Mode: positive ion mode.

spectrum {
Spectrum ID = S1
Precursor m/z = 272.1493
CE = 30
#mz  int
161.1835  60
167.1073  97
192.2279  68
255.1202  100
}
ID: Tentative composition C13H22NO5+. A better scan would help confirm this. The spectrum may be mixed. Eluted at 10.2 min.

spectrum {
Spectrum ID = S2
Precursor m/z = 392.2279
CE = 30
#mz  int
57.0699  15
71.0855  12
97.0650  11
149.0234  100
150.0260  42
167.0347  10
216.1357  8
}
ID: Tentative composition C18H34NO8+. This spectrum alone may not be enough to confirm it. (p = 0.73) The spectrum may be mixed. Eluted at 10.2 min.
Assigned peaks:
- 149.0234 = C8H5O3+
- 97.0650 = C6H9O+
- 71.0855 = C5H11+
- 57.0699 = C4H9+

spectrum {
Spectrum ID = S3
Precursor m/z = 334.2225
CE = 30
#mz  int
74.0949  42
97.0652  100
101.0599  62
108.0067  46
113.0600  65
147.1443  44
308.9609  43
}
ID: The ion is C16H32NO6+. A better scan would help confirm this. (p = 0.93) The spectrum may be mixed. Eluted at 10.2 min.
Assigned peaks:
- 113.0600 = C6H9O2+
- 101.0599 = C5H9O2+
- 97.0652 = C6H9O+

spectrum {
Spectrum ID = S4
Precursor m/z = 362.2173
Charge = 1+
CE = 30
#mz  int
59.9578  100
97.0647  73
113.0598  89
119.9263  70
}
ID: Tentative composition C17H32NO7+. A better scan would help confirm this. Much of the strong signal is not assigned to this ion. Eluted at 10.3 min.

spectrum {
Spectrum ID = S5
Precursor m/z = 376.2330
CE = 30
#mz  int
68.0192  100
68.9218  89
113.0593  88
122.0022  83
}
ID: Tentative composition C18H34NO7+. A better scan would help confirm this. Much of the strong signal is not assigned to this ion. Eluted at 10.3 min.

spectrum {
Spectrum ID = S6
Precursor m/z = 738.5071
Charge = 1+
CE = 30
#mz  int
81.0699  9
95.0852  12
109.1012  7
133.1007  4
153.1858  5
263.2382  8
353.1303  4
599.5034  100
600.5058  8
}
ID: Tentative composition C41H73NO8P+. Likely class: Glycerophospholipids. (p = 0.89). Eluted at 10.2 min.
Assigned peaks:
- 599.5034 = C39H67O4+
- 353.1303 = C21H22O3P+
- 133.1007 = C10H13+
- 109.1012 = C8H13+
- 95.0852 = C7H11+
- 81.0699 = C6H9+

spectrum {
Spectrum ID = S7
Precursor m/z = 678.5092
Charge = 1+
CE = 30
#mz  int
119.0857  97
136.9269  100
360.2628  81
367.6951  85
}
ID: The ion is C43H68NO5+. A better scan would help confirm this. Much of the strong signal is not assigned to this ion. Eluted at 10.2 min.

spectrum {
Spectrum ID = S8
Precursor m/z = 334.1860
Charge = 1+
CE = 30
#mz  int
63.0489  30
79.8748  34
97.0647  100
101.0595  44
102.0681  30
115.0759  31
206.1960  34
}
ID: Tentative composition C15H28NO7+. A better scan would help confirm this. (p = 0.87). Eluted at 10.3 min.
Assigned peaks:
- 115.0759 = C6H11O2+
- 101.0595 = C5H9O2+
- 97.0647 = C6H9O+

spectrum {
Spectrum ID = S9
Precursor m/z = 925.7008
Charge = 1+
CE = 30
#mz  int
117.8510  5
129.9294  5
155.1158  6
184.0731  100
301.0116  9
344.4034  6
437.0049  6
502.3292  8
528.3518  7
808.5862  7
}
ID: Tentatively the lipid PC 44:5;O (C52H94NO9P, [M+NH4]+). (p = 0.63). Eluted at 10.3 min.
Assigned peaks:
- 502.3292 = C26H49NO6P+
- 184.0731 = C5H15NO4P+

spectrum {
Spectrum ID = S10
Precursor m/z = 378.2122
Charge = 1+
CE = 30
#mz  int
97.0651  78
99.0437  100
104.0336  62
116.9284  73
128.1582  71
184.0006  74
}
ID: The ion is C17H32NO8+. A better scan would help confirm this. (p = 0.96). Eluted at 10.2 min.
Assigned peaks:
- 184.0006 = C7H4O6+•
- 99.0437 = C5H7O2+
- 97.0651 = C6H9O+

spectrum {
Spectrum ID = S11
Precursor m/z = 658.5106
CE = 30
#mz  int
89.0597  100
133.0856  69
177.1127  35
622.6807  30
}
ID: Ion C33H72NO11+, likely [M+NH4]+ of C33H68O11; structure open. (p = 0.72). Eluted at 10.3 min.
Assigned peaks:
- 177.1127 = C8H17O4+
- 133.0856 = C6H13O3+
- 89.0597 = C4H9O2+
Chance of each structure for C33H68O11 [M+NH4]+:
- C13-Alcohol-10-ethoxylate, CCCCCCCCCCCCCOCCOCCOCCOCCOCCOCCOCCOCCOCCOCCO (18%)
- not listed (82%)

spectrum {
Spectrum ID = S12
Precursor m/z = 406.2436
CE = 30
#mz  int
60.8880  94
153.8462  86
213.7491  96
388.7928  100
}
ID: Tentative composition C19H36NO8+. A better scan would help confirm this. Much of the strong signal is not assigned to this ion. Eluted at 10.3 min.

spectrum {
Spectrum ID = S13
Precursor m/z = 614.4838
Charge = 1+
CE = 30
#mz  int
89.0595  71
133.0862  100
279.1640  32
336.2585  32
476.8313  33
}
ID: Ion C31H68NO10+, likely [M+NH4]+ of C31H64O10; structure open. (p = 0.72). Eluted at 10.2 min.
Assigned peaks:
- 133.0862 = C6H13O3+
- 89.0595 = C4H9O2+
Chance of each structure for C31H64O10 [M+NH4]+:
- CCCCCCCCCCCCCOCCOCCOCCOCCOCCOCCOCCOCCOCCO (18%)
- not listed (82%)

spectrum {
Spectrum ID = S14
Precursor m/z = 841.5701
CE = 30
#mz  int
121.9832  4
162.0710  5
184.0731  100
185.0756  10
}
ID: Tentative composition C45H82N2O10P+. The spectrum may be mixed. Eluted at 10.2 min.
Assigned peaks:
- 184.0731 = C5H15NO4P+

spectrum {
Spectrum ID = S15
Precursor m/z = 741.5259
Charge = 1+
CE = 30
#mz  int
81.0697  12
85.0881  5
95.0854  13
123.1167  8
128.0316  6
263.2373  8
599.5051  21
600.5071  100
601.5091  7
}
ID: The ion is C41H75NO8P+. What was isolated is the M+1 isotope of that ion. Eluted at 10.3 min.

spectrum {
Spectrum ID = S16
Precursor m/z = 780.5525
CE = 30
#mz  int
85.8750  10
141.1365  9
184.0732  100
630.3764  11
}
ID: Ion C44H79NO8P+, likely [M+H]+ of C44H78NO8P; structure open. Likely class: Glycerophospholipids. (p = 0.85). Eluted at 10.3 min.
Assigned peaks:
- 184.0732 = C5H15NO4P+

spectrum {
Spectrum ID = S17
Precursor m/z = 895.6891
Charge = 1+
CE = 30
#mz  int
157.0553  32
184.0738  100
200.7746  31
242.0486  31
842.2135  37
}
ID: Ion C51H96N2O8P+, likely [M+NH4]+ of C51H92NO8P; structure open. A better scan would help confirm this. (p = 0.77). Eluted at 10.2 min.
Assigned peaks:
- 184.0738 = C5H15NO4P+

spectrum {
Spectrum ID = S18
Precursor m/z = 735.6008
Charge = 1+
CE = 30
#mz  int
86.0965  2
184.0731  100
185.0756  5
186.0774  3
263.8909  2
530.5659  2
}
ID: Tentatively the lipid SM 35:0;O3 (C40H83N2O7P, [M+H]+). (p = 0.61). Eluted at 10.3 min.
Assigned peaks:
- 184.0731 = C5H15NO4P+

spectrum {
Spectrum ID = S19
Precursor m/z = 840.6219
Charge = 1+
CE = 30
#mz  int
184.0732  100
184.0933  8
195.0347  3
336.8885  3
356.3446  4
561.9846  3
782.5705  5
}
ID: Tentative composition C46H87N3O8P+. Another ion of the same compound would help confirm this. (p = 0.51). Eluted at 10.2 min.
Assigned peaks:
- 782.5705 = C44H81NO8P+ (C2H6N2 lost)
- 184.0933 = C4H14N3O5+
- 184.0732 = C5H15NO4P+

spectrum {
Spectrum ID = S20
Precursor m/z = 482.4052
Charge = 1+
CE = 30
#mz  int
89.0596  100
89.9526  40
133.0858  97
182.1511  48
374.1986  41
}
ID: Ion C25H56NO7+, likely [M+NH4]+ of C25H52O7; structure open. Likely class: Organooxygen compounds. A better scan would help confirm this. (p = 0.89). Eluted at 10.3 min.
Chance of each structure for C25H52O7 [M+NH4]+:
- CCCCCCCCCCCCCOCCOCCOCCOCCOCCOCCO (34%)
- not listed (66%)

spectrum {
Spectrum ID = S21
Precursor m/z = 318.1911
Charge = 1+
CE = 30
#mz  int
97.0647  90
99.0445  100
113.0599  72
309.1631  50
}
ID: Tentative composition C15H28NO6+. (p = 0.86). Eluted at 10.2 min.
Assigned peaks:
- 113.0599 = C6H9O2+
- 99.0445 = C5H7O2+
- 97.0647 = C6H9O+

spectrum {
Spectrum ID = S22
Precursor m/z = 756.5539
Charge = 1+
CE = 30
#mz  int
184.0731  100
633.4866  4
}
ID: Likely the lipid PC 34:3 (C42H78NO8P, [M+H]+). (p = 0.78). Eluted at 10.2 min.
Assigned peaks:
- 184.0731 = C5H15NO4P+

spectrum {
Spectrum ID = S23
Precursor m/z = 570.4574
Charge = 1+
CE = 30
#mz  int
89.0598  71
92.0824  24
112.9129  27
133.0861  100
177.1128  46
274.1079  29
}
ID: Ion C29H64NO9+, likely [M+NH4]+ of C29H60O9; structure open. Likely class: Organooxygen compounds. (p = 0.89). Eluted at 10.3 min.
Assigned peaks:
- 177.1128 = C8H17O4+
- 133.0861 = C6H13O3+
- 89.0598 = C4H9O2+
Chance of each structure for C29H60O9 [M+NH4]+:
- CCCCCCCCCCCCCOCCOCCOCCOCCOCCOCCOCCOCCO (30%)
- CC(C)CCCCCCCCCCOCCOCCOCCOCCOCCOCCOCCOCCO (5%)
- CCCCCCCCCCCCOCC(C)OCCOCCOCCOCCOCCOCCOCCO (4%)
- not listed (61%)

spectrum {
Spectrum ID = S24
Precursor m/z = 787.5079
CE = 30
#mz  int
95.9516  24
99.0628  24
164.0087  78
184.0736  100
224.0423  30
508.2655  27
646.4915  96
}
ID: Tentative composition C43H74NNaO8P+. Likely class: Glycerophospholipids. What was isolated is the M+1 isotope of that ion. (p = 0.76). Eluted at 10.3 min.

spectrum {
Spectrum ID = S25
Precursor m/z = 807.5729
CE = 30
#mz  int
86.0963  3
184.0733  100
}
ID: Likely the lipid PC 38:6 (C46H80NO8P, [M+H]+). What was isolated is the M+1 isotope of that ion. (p = 0.88). Eluted at 10.2 min.

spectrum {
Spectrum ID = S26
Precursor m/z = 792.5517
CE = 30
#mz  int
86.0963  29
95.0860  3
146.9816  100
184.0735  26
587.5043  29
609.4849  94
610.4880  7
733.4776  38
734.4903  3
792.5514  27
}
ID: Tentative composition C43H80NNaO8P+. (p = 0.57). Eluted at 10.3 min.
Assigned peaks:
- 792.5514 = precursor
- 733.4776 = C40H71NaO8P+ (C3H9N lost)
- 146.9816 = C2H5NaO4P+
- 86.0963 = C5H12N+

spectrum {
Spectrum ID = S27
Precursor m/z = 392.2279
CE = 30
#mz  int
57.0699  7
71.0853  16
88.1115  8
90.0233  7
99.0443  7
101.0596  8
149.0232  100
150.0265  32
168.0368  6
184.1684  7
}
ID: Ion C18H34NO8+, likely [M+NH4]+ of C18H30O8; structure open. This spectrum alone may not be enough to confirm it. (p = 0.70) The spectrum may be mixed. Eluted at 10.3 min.
Assigned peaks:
- 184.1684 = C11H22NO+
- 149.0232 = C8H5O3+
- 101.0596 = C5H9O2+
- 99.0443 = C5H7O2+
- 71.0853 = C5H11+
- 57.0699 = C4H9+
Chance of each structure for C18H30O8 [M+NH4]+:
- CC(C)(COC(=O)CCCCCCCC(=O)O)COC(=O)CCC(=O)O (in silico) (12%)
- not listed (88%)

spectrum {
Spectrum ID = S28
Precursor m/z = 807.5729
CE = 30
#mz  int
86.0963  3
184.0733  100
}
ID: Likely the lipid PC 38:6 (C46H80NO8P, [M+H]+). What was isolated is the M+1 isotope of that ion. (p = 0.88). Eluted at 10.3 min.

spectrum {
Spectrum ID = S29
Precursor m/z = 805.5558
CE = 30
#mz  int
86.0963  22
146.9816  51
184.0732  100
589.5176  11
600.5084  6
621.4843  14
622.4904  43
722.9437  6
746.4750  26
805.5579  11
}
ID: The ion is C44H80NNaO8P+. Likely class: Glycerophospholipids. What was isolated is the M+1 isotope of that ion. (p = 0.96). Eluted at 10.3 min.

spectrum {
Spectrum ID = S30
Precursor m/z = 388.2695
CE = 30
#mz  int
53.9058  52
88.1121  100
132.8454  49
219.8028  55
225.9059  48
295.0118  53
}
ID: Tentative composition C20H38NO6+. Another ion of the same compound would help confirm this. Much of the strong signal is not assigned to this ion. The spectrum may be mixed. Eluted at 10.3 min.

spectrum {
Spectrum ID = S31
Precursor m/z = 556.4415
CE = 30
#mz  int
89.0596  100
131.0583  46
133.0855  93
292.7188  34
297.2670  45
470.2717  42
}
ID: Tentative composition C28H62NO9+. (p = 0.78). Eluted at 10.3 min.
Assigned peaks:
- 133.0855 = C6H13O3+
- 89.0596 = C4H9O2+

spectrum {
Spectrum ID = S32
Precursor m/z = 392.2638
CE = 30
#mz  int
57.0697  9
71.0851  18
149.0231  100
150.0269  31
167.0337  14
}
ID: Tentative composition C19H38NO7+. This spectrum alone may not be enough to confirm it. (p = 0.58) The spectrum may be mixed. Eluted at 10.2 min.
Assigned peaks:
- 167.0337 = C8H7O4+
- 149.0231 = C8H5O3+
- 71.0851 = C5H11+
- 57.0697 = C4H9+

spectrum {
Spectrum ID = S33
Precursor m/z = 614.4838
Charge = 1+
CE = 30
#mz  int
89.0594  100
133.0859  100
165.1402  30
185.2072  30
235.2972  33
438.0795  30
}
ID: Tentative composition C31H68NO10+. (p = 0.69). Eluted at 10.3 min.
Assigned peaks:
- 133.0859 = C6H13O3+
- 89.0594 = C4H9O2+
Chance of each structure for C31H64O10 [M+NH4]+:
- CCCCCCCCCCCCCOCCOCCOCCOCCOCCOCCOCCOCCOCCO (16%)
- not listed (84%)

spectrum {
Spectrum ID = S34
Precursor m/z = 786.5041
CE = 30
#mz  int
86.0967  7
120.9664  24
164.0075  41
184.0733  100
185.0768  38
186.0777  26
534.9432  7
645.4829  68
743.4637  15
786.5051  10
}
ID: Tentative composition C43H74NNaO8P+. Eluted at 10.2 min.

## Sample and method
Sample origin: Caenorhabditis elegans
MS platform: Thermo Orbitrap ID-X Tribrid
Method: positive mode lipidomics, C18
Medium: NGM plates with OP50, 51 mM NaCl
Time: day 1 adult
Material: whole worms (day 1 adults)
Genotype: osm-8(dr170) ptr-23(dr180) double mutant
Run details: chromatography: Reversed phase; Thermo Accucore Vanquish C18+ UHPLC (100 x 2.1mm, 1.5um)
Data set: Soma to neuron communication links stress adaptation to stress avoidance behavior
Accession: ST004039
